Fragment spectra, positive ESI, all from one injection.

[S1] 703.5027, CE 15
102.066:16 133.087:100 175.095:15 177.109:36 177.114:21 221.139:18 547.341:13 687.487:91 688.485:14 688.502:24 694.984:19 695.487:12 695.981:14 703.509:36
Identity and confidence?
By mass alone: 133.087 C6H13O3+, 102.066 C3H8N3O+. Often a marker: 133.087 (polyethylene glycol unit); isomers are possible. The spectrum may be mixed. RT = 1.5 min

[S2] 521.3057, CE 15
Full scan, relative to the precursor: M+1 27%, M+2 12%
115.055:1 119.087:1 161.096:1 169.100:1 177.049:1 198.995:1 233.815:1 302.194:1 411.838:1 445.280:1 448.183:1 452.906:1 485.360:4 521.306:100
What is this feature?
By mass alone: 115.055 C9H7+. RT = 1.5 min

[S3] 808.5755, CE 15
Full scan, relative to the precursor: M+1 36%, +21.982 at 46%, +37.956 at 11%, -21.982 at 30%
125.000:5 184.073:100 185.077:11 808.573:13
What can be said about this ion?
Likely the lipid PC 38:6 (C46H80NO8P, [M+H]+). What was isolated is the M+2 isotope of that ion. Estimated probability 0.84. RT = 2.3 min

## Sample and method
Acquired on: Waters SYNAPT G2-S
